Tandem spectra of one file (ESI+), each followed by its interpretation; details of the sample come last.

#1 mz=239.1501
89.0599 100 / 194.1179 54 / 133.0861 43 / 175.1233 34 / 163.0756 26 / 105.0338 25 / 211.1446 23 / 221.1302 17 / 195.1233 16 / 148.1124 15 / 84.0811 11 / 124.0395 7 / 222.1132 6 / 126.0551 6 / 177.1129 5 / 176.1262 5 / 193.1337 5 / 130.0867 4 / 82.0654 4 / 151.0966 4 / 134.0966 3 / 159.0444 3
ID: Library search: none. Formula: undetermined. By mass alone: 89.0599 C4H9O2+, 84.0811 C5H10N+. RT 1.0 min.

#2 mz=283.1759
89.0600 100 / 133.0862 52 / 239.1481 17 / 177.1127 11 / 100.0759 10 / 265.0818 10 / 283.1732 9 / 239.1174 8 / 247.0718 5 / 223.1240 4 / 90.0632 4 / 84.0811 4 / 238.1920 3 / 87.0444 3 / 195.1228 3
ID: Likely Hexaethylene glycol, OCCOCCOCCOCCOCCOCCO (C12H26O7, [M+H]+). Class: Organooxygen compounds. This scan alone may not settle the call. (p = 0.82). RT 1.0 min.
Possible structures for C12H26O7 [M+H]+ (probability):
  Hexaethylene glycol, OCCOCCOCCOCCOCCOCCO (0.82)
  something else (0.18)
Annotated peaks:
  m/z 89.0600 C4H9O2+
  m/z 133.0862 C6H13O3+
  m/z 177.1127 C8H17O4+
  m/z 239.1481 C10H23O6+ (loss of C2H4O)
  m/z 283.1732 precursor

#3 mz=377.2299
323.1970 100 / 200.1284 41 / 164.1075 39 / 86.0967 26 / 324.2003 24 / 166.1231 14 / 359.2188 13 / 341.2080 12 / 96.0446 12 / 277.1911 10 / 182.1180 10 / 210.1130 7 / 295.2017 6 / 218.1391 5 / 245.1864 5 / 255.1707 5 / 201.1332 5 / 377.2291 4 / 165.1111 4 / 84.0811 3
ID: Ion C17H33N2O7+, likely [M+H]+ of C17H32N2O7; structure open. (p = 0.89). RT 1.0 min.
Annotated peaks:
  m/z 86.0967 C5H12N+
  m/z 96.0446 C5H6NO+
  m/z 164.1075 C10H14NO+
  m/z 166.1231 C10H16NO+
  m/z 182.1180 C10H16NO2+
  m/z 200.1284 C10H18NO3+
  m/z 218.1391 C10H20NO4+
  m/z 245.1864 C12H25N2O3+
  m/z 255.1707 C13H23N2O3+
  m/z 277.1911 C16H25N2O2+
  m/z 295.2017 C16H27N2O3+ (loss of CH6O4)
  m/z 323.1970 C17H27N2O4+ (loss of 3 H2O)
  m/z 341.2080 C17H29N2O5+ (loss of 2 H2O)
  m/z 359.2188 C17H31N2O6+ (loss of H2O)
  m/z 377.2291 precursor

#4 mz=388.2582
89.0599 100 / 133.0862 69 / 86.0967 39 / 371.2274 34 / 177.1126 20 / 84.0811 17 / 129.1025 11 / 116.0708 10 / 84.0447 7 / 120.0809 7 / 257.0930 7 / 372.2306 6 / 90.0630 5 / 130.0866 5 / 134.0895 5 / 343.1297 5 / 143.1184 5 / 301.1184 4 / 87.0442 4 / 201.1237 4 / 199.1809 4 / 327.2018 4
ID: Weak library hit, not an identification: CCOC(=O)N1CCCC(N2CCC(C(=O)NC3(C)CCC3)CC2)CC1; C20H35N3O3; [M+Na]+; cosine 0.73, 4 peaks. Formula: undetermined. By mass alone: 120.0809 C8H10N+, 116.0708 C5H10NO2+, 89.0599 C4H9O2+, 86.0967 C5H12N+, 84.0811 C5H10N+, 84.0447 C4H6NO+. RT 1.0 min.

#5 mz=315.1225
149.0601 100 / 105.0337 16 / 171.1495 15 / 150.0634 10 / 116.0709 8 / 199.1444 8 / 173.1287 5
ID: Likely Diethylene glycol dibenzoate, O=C(OCCOCCOC(=O)c1ccccc1)c1ccccc1 (C18H18O5, [M+H]+). This scan alone may not settle the call. (p = 0.79). RT 0.8 min.
Possible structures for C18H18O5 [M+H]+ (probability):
  Diethylene glycol dibenzoate, O=C(OCCOCCOC(=O)c1ccccc1)c1ccccc1 (0.79)
  something else (0.21)
Annotated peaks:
  m/z 105.0337 C7H5O+ benzoyl
  m/z 149.0601 C9H9O2+

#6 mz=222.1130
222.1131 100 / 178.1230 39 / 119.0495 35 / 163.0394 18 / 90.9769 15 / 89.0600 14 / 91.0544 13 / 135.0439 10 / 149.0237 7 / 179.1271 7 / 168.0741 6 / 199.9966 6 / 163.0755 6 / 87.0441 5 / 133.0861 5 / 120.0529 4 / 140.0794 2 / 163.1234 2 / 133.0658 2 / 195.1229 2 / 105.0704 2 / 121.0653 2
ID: Best ion formula, uncertain: C12H16NO3+. (p = 0.64). RT 0.8 min.
Annotated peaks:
  m/z 87.0441 C4H7O2+
  m/z 91.0544 C7H7+
  m/z 105.0704 C8H9+
  m/z 119.0495 C8H7O+
  m/z 133.0658 C9H9O+ (loss of C3H7NO2)
  m/z 135.0439 C8H7O2+ (loss of C4H9NO)
  m/z 149.0237 C8H5O3+ (loss of C4H11N)
  m/z 163.0394 C9H7O3+ (loss of C3H9N)
  m/z 163.0755 C10H11O2+ (loss of C2H5NO)
  m/z 178.1230 C11H16NO+ (loss of CO2)
  m/z 222.1131 precursor

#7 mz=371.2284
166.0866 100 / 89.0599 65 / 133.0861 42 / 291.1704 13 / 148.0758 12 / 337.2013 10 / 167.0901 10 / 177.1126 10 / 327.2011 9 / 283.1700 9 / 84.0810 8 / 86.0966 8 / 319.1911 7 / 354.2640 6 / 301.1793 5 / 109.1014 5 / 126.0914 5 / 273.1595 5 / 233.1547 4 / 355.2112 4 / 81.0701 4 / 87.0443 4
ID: Ion formula C16H35O9+; adduct and structure open. This scan alone may not settle the call. Much of the strong signal is not assigned to this ion. RT 1.2 min.

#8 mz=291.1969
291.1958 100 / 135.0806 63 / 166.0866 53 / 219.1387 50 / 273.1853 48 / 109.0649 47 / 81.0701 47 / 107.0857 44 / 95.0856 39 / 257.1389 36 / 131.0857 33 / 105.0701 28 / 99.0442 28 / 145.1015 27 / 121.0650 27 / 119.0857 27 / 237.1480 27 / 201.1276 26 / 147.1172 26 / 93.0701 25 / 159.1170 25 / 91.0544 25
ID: Best ion formula, uncertain: C18H27O3+. (p = 0.85). RT 1.3 min.
Annotated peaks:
  m/z 81.0701 C6H9+
  m/z 91.0544 C7H7+
  m/z 93.0701 C7H9+
  m/z 95.0856 C7H11+
  m/z 99.0442 C5H7O2+
  m/z 105.0701 C8H9+
  m/z 107.0857 C8H11+
  m/z 109.0649 C7H9O+
  m/z 119.0857 C9H11+
  m/z 121.0650 C8H9O+
  m/z 131.0857 C10H11+
  m/z 135.0806 C9H11O+
  m/z 145.1015 C11H13+
  m/z 147.1172 C11H15+
  m/z 159.1170 C12H15+
  m/z 201.1276 C14H17O+ (loss of C4H10O2)
  m/z 219.1387 C14H19O2+ (loss of C4H8O)
  m/z 237.1480 C14H21O3+ (loss of C4H6)
  m/z 273.1853 C18H25O2+ (loss of H2O)
  m/z 291.1958 precursor

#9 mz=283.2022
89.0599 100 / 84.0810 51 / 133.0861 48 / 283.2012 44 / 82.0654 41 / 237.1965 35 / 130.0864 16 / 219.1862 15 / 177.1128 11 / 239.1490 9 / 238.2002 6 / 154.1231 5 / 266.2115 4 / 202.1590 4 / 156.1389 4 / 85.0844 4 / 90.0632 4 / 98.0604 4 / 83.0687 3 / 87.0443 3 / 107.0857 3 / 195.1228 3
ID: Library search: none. Formula candidates: C15H27N2O3+ (77% of fragment height). Top candidate: [M+H]+ of C15H26N2O3. Under C15H27N2O3+: fragments: 237.1965 C14H25N2O+, 219.1862 C14H23N2+, 202.1590 C14H20N+, 156.1389 C9H18NO+, 154.1231 C9H16NO+, 130.0864 C6H12NO2+, 84.0810 C5H10N+, 82.0654 C5H8N+. Neutral losses: CH2O2 to 237.1965, CH2O2 + H2O to 219.1862. RT 1.2 min.

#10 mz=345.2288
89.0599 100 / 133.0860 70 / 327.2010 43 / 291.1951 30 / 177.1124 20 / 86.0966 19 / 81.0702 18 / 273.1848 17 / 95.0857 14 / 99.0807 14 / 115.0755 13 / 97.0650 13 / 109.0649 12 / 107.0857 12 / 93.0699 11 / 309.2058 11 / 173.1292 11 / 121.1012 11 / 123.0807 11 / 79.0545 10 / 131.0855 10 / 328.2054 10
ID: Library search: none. Formula: undetermined. By mass alone: 131.0855 C10H11+, 121.1012 C9H13+, 107.0857 C8H11+, 95.0857 C7H11+, 93.0699 C7H9+, 89.0599 C4H9O2+, 86.0966 C5H12N+, 81.0702 C6H9+, 79.0545 C6H7+. RT 1.3 min.

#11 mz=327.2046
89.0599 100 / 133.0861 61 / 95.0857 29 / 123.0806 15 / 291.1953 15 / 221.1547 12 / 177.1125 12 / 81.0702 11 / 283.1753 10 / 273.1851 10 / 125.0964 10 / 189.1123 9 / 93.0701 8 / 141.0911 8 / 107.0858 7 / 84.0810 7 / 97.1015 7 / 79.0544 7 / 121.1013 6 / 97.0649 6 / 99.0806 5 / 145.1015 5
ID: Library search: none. Formula: undetermined. By mass alone: 121.1013 C9H13+, 107.0858 C8H11+, 97.1015 C7H13+, 95.0857 C7H11+, 93.0701 C7H9+, 89.0599 C4H9O2+, 84.0810 C5H10N+, 81.0702 C6H9+, 79.0544 C6H7+. RT 1.2 min.

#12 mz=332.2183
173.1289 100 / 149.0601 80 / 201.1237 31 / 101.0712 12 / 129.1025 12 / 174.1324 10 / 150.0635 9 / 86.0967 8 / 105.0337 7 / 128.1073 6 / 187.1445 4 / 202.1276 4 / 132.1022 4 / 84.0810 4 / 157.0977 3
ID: Best ion formula, uncertain: C15H30N3O5+. This scan alone may not settle the call. (p = 0.78). RT 1.0 min.
Possible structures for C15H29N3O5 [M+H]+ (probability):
  Ser-Ile-Ile, CCC(C)C(NC(=O)C(NC(=O)C(N)CO)C(C)CC)C(=O)O (0.10)
  Thr-Val-Leu, CC(C)CC(NC(=O)C(NC(=O)C(N)C(C)O)C(C)C)C(=O)O (0.07)
  Ser-Ile-Leu, CCC(C)C(NC(=O)C(N)CO)C(=O)NC(CC(C)C)C(=O)O (0.06)
  Ser-Leu-Leu, CC(C)CC(NC(=O)C(CC(C)C)NC(=O)C(N)CO)C(=O)O (0.06)
  Ser-Leu-Ile, CCC(C)C(NC(=O)C(CC(C)C)NC(=O)C(N)CO)C(=O)O (0.04)
  something else (0.67)
Annotated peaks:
  m/z 86.0967 C5H12N+
  m/z 101.0712 C4H9N2O+
  m/z 105.0337 C7H5O+
  m/z 128.1073 C7H14NO+
  m/z 129.1025 C6H13N2O+
  m/z 149.0601 C9H9O2+
  m/z 173.1289 C8H17N2O2+
  m/z 187.1445 C9H19N2O2+
  m/z 201.1237 C9H17N2O3+

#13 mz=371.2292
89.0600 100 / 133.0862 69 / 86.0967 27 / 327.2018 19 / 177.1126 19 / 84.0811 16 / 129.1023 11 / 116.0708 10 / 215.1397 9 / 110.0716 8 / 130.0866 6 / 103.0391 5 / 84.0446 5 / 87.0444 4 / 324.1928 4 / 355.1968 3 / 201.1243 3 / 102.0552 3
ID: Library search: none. Formula candidates: C17H31N4O5+ (95% of fragment height). By mass alone: 116.0708 C5H10NO2+, 103.0391 C4H7O3+, 89.0600 C4H9O2+, 86.0967 C5H12N+, 84.0811 C5H10N+, 84.0446 C4H6NO+. RT 1.0 min.

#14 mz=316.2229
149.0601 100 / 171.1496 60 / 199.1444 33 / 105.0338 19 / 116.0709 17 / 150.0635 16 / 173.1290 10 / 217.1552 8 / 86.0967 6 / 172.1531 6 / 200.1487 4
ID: Best ion formula, uncertain: C15H30N3O4+. (p = 0.60). RT 0.8 min.
Possible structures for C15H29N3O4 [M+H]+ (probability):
  CC(C)C(N)C(=O)NC(C(=O)NC(C(=O)O)C(C)C)C(C)C (0.37)
  something else (0.63)
Annotated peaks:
  m/z 86.0967 C5H12N+
  m/z 105.0338 C7H5O+
  m/z 116.0709 C5H10NO2+
  m/z 149.0601 C9H9O2+
  m/z 171.1496 C9H19N2O+
  m/z 173.1290 C8H17N2O2+
  m/z 199.1444 C10H19N2O2+
  m/z 217.1552 C10H21N2O3+ (loss of C5H9NO)

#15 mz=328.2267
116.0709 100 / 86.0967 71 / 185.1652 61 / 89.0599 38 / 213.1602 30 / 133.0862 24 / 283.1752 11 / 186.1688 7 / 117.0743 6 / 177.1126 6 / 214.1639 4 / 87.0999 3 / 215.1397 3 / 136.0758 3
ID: Best ion formula, uncertain: C21H30NO2+. This spectrum alone may not be enough to confirm it. (p = 0.65). RT 0.9 min.
Annotated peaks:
  m/z 86.0967 C5H12N+
  m/z 116.0709 C5H10NO2+

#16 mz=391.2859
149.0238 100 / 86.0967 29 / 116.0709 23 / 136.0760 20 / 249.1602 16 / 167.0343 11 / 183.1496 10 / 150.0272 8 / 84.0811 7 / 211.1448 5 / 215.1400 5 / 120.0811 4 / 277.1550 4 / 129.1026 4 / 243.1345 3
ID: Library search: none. Formula: undetermined. By mass alone: 116.0709 C5H10NO2+, 86.0967 C5H12N+, 84.0811 C5H10N+. RT 1.0 min.

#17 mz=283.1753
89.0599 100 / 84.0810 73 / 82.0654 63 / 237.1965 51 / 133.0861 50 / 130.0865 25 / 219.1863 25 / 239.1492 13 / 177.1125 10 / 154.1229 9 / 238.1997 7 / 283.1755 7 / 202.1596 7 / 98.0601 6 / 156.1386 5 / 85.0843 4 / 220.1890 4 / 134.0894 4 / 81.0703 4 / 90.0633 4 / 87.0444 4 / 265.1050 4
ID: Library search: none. Formula: undetermined. By mass alone: 89.0599 C4H9O2+, 84.0810 C5H10N+, 82.0654 C5H8N+. RT 1.2 min.

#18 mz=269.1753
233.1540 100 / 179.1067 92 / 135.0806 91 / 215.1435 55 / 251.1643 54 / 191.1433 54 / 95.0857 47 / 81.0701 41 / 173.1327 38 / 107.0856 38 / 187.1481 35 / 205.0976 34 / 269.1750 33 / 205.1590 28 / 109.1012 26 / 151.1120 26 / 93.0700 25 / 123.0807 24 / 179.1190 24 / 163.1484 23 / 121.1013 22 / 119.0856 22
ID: Ion C15H25O4+, likely [M+H]+ of C15H24O4; structure open. (p = 0.86). RT 1.2 min.
Possible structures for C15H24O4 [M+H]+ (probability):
  Deoxydihydro-artemisinin, CC1CCC2C(C)C(O)OC3OC4(C)CCC1C32O4 (0.10)
  CC1CCC2C(C)COC3OC4(C)CCC1C32OO4 (0.03)
  something else (0.87)
Annotated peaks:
  m/z 81.0701 C6H9+
  m/z 93.0700 C7H9+
  m/z 95.0857 C7H11+
  m/z 107.0856 C8H11+
  m/z 109.1012 C8H13+
  m/z 119.0856 C9H11+
  m/z 121.1013 C9H13+
  m/z 123.0807 C8H11O+
  m/z 135.0806 C9H11O+
  m/z 151.1120 C10H15O+
  m/z 163.1484 C12H19+
  m/z 173.1327 C13H17+ (loss of C2H8O4)
  m/z 179.1067 C11H15O2+ (loss of C4H10O2)
  m/z 187.1481 C14H19+ (loss of CH6O4)
  m/z 191.1433 C13H19O+ (loss of C2H6O3)
  m/z 205.1590 C14H21O+ (loss of CH2O2 + H2O)
  m/z 215.1435 C15H19O+ (loss of 3 H2O)
  m/z 233.1540 C15H21O2+ (loss of 2 H2O)
  m/z 251.1643 C15H23O3+ (loss of H2O)
  m/z 269.1750 precursor

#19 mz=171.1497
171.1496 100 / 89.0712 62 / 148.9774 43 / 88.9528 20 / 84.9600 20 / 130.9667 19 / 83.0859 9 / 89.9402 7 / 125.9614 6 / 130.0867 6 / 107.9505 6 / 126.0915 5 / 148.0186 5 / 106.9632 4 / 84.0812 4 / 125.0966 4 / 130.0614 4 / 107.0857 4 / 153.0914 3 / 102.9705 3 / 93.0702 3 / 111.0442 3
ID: Ion formula C9H19N2O+; adduct and structure open. This scan alone may not settle the call. RT 0.8 min.

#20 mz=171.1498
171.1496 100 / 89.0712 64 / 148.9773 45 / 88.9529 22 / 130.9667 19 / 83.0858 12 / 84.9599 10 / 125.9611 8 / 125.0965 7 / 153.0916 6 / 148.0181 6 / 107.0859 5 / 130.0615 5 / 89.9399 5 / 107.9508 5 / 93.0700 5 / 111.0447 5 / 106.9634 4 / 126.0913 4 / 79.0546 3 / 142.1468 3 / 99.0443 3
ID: Ion C9H19N2O+, likely [M+H]+ of C9H18N2O; structure open. RT 0.9 min.

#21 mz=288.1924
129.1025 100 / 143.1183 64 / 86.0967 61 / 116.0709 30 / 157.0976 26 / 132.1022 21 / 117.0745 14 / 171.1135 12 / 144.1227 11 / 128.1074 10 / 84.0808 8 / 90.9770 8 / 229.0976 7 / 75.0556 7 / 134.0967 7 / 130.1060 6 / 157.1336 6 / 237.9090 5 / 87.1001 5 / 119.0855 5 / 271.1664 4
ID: Ion C13H26N3O4+, likely [M+H]+ of C13H25N3O4; structure open. (p = 0.89). RT 0.9 min.
Annotated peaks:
  m/z 75.0556 C2H7N2O+
  m/z 84.0808 C5H10N+
  m/z 86.0967 C5H12N+
  m/z 116.0709 C5H10NO2+
  m/z 119.0855 C9H11+
  m/z 128.1074 C7H14NO+
  m/z 129.1025 C6H13N2O+
  m/z 132.1022 C6H14NO2+
  m/z 134.0967 C9H12N+
  m/z 143.1183 C7H15N2O+
  m/z 157.0976 C7H13N2O2+
  m/z 157.1336 C8H17N2O+
  m/z 171.1135 C8H15N2O2+
  m/z 271.1664 C13H23N2O4+ (loss of NH3)

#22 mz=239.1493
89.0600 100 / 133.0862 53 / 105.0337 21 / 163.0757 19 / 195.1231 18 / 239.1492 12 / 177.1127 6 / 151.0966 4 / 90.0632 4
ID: Tentatively pentaethylene glycol, OCCOCCOCCOCCOCCO (C10H22O6, [M+H]+). Class: Organooxygen compounds. (p = 0.64). RT 0.8 min.
Possible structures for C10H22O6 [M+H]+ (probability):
  pentaethylene glycol, OCCOCCOCCOCCOCCO (0.64)
  something else (0.36)
Annotated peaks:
  m/z 89.0600 C4H9O2+
  m/z 105.0337 C7H5O+
  m/z 133.0862 C6H13O3+
  m/z 151.0966 C6H15O4+ (loss of C4H8O2)
  m/z 177.1127 C8H17O4+ (loss of C2H6O2)
  m/z 195.1231 C8H19O5+ (loss of C2H4O)
  m/z 239.1492 precursor

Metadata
Acquired on: Q Exactive
Sample: run type: blank; method: C18 UHPLC, Q Exactive, positive mode
Project: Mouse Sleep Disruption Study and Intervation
